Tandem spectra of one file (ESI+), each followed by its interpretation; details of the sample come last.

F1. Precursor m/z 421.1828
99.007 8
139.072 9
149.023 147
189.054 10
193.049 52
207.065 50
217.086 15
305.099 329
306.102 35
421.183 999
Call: C20H30NaO8+; most likely C20H30O8 as [M+Na]+. No structure assigned. Class: Benzene and substituted derivatives. Confidence 0.84. tR 12.3 min.
Ranked candidates for C20H30O8 [M+Na]+: bis[2-(2-ethoxyethoxy)ethyl] benzene-1,2-dicarboxylate, CCOCCOCCOC(=O)c1ccccc1C(=O)OCCOCCOCC 0.17 | bis[2-(2-ethoxyethoxy)ethyl] benzene-1,3-dicarboxylate, CCOCCOCCOC(=O)c1cccc(C(=O)OCCOCCOCC)c1 0.09 | bis[2-(2-ethoxyethoxy)ethyl] benzene-1,4-dicarboxylate, CCOCCOCCOC(=O)c1ccc(C(=O)OCCOCCOCC)cc1 0.08 | bis[1-(1-ethoxyethoxy)ethyl] benzene-1,4-dicarboxylate, CCOC(C)OC(C)OC(=O)c1ccc(C(=O)OC(C)OC(C)OCC)cc1 0.05 | bis[2,2-bis(hydroxymethyl)butyl] benzene-1,4-dicarboxylate, CCC(CO)(CO)COC(=O)c1ccc(C(=O)OCC(CC)(CO)CO)cc1 0.04 | something else 0.57

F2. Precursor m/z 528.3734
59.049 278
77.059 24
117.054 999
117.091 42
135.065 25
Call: Main product ions: 117.054 C5H9O3+, 59.049 C3H7O+. C25H54NO10+; most likely C25H50O10 as [M+NH4]+. No structure assigned. Confidence 0.89. tR 12.3 min.

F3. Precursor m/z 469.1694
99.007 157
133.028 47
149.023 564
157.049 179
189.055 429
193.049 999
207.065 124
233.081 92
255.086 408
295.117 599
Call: C22H29O11+; most likely C22H28O11 as [M+H]+. No structure assigned. Confidence 0.85. tR 12.3 min.

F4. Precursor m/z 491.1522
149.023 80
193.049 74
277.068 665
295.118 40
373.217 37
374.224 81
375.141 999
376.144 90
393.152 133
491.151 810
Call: Assigned ions: 393.152 C18H26NaO8+, 375.141 C18H24NaO7+, 277.068 C12H14NaO6+. C22H28NaO11+; most likely C22H28O11 as [M+Na]+. No structure assigned. Confidence 0.82. tR 12.4 min.

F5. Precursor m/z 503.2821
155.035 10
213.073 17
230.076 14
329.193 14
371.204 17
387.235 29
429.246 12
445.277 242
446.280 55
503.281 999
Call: Tentative composition C23H44NaO10+. Confidence 0.69. tR 12.5 min.

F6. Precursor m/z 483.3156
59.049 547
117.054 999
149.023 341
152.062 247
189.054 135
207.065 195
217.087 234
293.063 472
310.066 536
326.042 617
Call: C23H47O10+; most likely C23H46O10 as [M+H]+. No structure assigned. Another ion of the same compound would help confirm this. Confidence 0.90. tR 12.2 min.

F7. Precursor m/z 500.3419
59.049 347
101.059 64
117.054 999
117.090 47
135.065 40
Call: C23H50NO10+; most likely C23H46O10 as [M+NH4]+. No structure assigned. Another ion of the same compound would help confirm this. Confidence 0.90. tR 12.3 min.

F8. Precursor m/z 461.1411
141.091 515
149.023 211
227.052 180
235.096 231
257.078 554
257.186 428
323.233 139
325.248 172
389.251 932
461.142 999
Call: C21H26NaO10+; most likely C21H26O10 as [M+Na]+. No structure assigned. tR 12.4 min.

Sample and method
Source given for the study: environmental samples
Acquired on: Q Exactive
Study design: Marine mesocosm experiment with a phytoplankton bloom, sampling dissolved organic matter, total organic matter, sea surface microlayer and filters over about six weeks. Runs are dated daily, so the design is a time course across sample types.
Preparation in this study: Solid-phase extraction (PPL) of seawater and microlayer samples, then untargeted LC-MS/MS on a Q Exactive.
Extract: solid-phase extraction (PPL)
Setting: seaspray mesocosm
Material: filter
Study: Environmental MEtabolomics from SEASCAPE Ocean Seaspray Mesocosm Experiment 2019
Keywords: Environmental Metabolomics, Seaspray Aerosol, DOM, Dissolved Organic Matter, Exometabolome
